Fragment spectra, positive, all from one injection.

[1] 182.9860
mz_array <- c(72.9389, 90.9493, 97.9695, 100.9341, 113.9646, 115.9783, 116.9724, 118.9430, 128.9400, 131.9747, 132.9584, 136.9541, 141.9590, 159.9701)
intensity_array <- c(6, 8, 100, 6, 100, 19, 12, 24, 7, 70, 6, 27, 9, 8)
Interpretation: Reads as inorganic or metal-containing ion. Retention time: 12.5 min.

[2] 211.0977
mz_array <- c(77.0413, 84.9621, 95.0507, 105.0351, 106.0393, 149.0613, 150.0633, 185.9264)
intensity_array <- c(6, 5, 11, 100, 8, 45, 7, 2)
label <- c(NA, NA, "C6H7O+", "C7H5O+ benzoyl", NA, "C9H9O2+ (C2H6O2 lost)", NA, NA)
Interpretation: [M+H]+ of C11H14O4, probably 2-(2-Hydroxyethoxy)ethyl benzoate, O=C(OCCOCCO)c1ccccc1. Likely class: Benzene and substituted derivatives. Retention time: 12.5 min.
Chance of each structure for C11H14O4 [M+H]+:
- 2-(2-Hydroxyethoxy)ethyl benzoate, O=C(OCCOCCO)c1ccccc1 75%
- something else 25%

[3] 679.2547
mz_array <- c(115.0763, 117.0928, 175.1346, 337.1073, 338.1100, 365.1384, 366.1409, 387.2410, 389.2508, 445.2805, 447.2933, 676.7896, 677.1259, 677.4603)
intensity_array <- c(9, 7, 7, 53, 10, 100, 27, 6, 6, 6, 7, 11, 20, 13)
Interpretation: Small ions: 117.0928 C6H13O2+. Candidate ion formulas, none certain: C33H43O15+, score 0.09. Retention time: 11.4 min.

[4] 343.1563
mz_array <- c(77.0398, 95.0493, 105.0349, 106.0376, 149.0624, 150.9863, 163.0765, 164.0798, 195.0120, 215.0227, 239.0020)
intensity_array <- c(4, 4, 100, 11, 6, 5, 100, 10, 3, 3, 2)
label <- c(NA, NA, "C7H5O+", NA, NA, NA, "C10H11O2+", NA, NA, NA, NA)
Interpretation: Tentatively Di(propylene glycol) dibenzoate, CC(COCC(C)OC(=O)c1ccccc1)OC(=O)c1ccccc1 (C20H22O5, [M+H]+). Likely class: Benzene and substituted derivatives. Retention time: 12.5 min.
Chance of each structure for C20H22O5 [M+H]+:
- Di(propylene glycol) dibenzoate, CC(COCC(C)OC(=O)c1ccccc1)OC(=O)c1ccccc1 60%
- 2-(2-benzoyloxypropoxy)propyl benzoate, CC(COC(=O)c1ccccc1)OCC(C)OC(=O)c1ccccc1 11%
- 3-(3-benzoyloxypropoxy)propyl benzoate, O=C(OCCCOCCCOC(=O)c1ccccc1)c1ccccc1 10%
- 2-(1-benzoyloxypropan-2-yloxy)propyl benzoate, CC(COC(=O)c1ccccc1)OC(C)COC(=O)c1ccccc1 9%
- something else 10%

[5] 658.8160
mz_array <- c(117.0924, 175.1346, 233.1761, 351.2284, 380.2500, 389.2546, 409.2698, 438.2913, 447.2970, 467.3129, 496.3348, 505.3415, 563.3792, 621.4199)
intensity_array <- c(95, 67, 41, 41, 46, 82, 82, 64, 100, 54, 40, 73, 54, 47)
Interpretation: Unknown. Retention time: 11.2 min.

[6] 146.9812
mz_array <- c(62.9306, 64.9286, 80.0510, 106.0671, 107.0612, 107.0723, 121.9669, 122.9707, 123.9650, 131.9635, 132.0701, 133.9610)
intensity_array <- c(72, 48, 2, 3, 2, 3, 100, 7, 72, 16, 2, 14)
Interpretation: Reads as inorganic or metal-containing ion. Retention time: 12.2 min.

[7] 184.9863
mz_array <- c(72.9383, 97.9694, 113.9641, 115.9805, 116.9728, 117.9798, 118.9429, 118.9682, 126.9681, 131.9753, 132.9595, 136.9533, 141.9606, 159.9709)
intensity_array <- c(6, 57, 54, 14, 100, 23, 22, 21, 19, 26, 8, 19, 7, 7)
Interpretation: Reads as inorganic or metal-containing ion. Retention time: 12.3 min.

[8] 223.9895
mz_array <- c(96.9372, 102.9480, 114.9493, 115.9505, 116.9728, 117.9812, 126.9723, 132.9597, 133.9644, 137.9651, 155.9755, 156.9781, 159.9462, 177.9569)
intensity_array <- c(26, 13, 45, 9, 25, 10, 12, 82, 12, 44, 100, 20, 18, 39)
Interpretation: Reads as inorganic or metal-containing ion. Retention time: 12.1 min.

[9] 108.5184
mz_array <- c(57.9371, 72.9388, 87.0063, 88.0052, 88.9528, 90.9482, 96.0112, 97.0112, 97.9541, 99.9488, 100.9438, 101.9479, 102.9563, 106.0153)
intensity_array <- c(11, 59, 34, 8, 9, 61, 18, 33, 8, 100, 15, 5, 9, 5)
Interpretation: Reads as inorganic or metal-containing ion. Retention time: 12.3 min.

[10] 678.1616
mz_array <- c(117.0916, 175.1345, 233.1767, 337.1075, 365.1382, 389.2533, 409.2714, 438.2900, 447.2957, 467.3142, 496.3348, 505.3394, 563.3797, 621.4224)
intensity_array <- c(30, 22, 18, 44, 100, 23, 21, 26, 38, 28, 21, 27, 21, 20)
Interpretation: Unknown. Retention time: 11.6 min.

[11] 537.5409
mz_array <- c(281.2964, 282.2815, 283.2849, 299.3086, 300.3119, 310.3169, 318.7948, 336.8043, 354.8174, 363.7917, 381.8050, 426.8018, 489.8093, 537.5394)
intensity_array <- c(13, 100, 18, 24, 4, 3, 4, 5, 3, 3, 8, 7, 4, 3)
label <- c("C18H37N2+", "C18H36NO+", NA, "C18H39N2O+", NA, NA, NA, NA, NA, NA, NA, NA, NA, "precursor")
Interpretation: [M+H]+ of C34H68N2O2; a weak lead is N-[2-(hexadecanoylamino)ethyl]hexadecanamide, CCCCCCCCCCCCCCCC(=O)NCCNC(=O)CCCCCCCCCCCCCCC or something close to it. Likely class: Fatty Acyls. Retention time: 11.3 min.
Chance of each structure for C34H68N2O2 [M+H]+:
- N-[2-(hexadecanoylamino)ethyl]hexadecanamide, CCCCCCCCCCCCCCCC(=O)NCCNC(=O)CCCCCCCCCCCCCCC 66%
- something else 34%

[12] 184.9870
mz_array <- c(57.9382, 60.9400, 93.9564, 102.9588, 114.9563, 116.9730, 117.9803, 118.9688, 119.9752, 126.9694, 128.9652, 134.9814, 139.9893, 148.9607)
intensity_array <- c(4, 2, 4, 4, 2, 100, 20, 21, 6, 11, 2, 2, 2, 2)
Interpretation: Reads as inorganic or metal-containing ion. Retention time: 11.5 min.

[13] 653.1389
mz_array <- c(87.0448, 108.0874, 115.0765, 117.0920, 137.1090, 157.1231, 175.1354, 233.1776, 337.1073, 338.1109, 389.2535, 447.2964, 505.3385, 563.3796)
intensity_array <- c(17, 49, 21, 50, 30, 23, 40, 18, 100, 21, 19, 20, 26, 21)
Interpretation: Small ions: 137.1090 C8H13N2+, 87.0448 C4H7O2+. Retention time: 11.2 min.

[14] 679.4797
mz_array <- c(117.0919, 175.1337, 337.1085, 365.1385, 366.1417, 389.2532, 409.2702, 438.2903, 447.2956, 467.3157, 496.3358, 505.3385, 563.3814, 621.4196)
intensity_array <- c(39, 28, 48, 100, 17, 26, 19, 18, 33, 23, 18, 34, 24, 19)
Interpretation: Unknown. Retention time: 11.5 min.

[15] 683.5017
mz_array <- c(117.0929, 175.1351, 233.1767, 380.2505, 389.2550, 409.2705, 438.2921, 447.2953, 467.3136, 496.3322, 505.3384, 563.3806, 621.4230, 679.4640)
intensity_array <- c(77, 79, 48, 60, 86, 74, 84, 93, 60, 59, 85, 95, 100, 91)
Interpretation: Small ions: 117.0929 C6H13O2+. Retention time: 11.5 min.

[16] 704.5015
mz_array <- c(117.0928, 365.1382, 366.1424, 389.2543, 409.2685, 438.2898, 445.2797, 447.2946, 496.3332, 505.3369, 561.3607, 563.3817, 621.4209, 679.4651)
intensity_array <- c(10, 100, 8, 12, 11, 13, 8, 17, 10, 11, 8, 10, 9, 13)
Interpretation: Small ions: 117.0928 C6H13O2+. Retention time: 11.7 min.

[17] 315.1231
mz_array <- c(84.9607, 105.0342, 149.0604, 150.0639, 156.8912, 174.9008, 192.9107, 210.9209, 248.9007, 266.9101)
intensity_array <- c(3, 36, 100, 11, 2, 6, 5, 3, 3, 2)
label <- c(NA, "C7H5O+ benzoyl", "C9H9O2+", NA, NA, NA, NA, NA, NA, NA)
Interpretation: [M+H]+ of C18H18O5, probably Diethylene glycol dibenzoate, O=C(OCCOCCOC(=O)c1ccccc1)c1ccccc1. This scan alone may not settle the call. Retention time: 12.4 min.
Chance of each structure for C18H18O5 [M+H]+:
- Diethylene glycol dibenzoate, O=C(OCCOCCOC(=O)c1ccccc1)c1ccccc1 87%
- something else 13%

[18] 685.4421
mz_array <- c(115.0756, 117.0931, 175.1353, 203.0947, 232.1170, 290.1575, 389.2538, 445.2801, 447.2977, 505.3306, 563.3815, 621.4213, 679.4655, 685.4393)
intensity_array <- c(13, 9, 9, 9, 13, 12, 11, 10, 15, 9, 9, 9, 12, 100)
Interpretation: Ion formula probably C42H63NaO4P+. Another ion of the same compound would help confirm this. Retention time: 11.4 min.

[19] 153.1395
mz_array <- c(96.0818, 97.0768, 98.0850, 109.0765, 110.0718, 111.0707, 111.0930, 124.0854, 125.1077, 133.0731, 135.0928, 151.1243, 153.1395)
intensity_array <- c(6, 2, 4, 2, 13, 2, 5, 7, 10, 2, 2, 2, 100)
label <- c("C6H10N+ (C3H7N lost)", "C5H9N2+ (C4H8 lost)", NA, "C6H9N2+ (C3H8 lost)", NA, NA, "C6H11N2+ (C3H6 lost)", NA, "C7H13N2+ (C2H4 lost)", NA, NA, NA, "precursor")
Interpretation: Ion formula C9H17N2+; adduct and structure open. Likely class: Azepanes. Retention time: 12.1 min.

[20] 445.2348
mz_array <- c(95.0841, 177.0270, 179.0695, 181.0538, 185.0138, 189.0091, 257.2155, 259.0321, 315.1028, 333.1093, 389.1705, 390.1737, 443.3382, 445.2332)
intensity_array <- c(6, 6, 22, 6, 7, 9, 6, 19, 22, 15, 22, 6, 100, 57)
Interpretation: Ion formula probably C20H39NaO7P+. Retention time: 11.9 min.

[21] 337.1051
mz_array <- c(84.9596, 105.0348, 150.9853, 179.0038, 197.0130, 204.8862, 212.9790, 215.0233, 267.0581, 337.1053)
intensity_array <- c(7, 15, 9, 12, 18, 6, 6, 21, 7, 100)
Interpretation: Ion formula probably C18H18NaO5+. This scan alone may not settle the call. Retention time: 12.3 min.

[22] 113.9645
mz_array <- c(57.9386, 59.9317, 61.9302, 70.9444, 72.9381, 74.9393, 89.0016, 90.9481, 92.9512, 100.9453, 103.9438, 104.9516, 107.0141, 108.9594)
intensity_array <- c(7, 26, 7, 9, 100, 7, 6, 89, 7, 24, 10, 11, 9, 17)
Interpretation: Reads as inorganic or metal-containing ion. Retention time: 12.2 min.

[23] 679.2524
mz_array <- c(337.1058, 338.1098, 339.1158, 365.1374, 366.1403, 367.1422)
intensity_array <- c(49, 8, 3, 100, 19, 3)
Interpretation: Candidate ion formulas, none certain: C40H39O10+, score 0.36; C38H40NaO10+, score 0.14. Retention time: 12.0 min.

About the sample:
Species: Homo sapiens
MS platform: maXis
Preparation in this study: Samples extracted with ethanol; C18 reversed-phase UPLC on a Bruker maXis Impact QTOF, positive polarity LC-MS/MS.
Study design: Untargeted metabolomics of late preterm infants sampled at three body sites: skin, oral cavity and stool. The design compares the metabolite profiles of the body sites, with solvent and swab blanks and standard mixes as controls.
Clinical group: healthy late preterm infant
Material: oral cavity swab
Method: C18 RP-UPLC maXis Impact positive mode
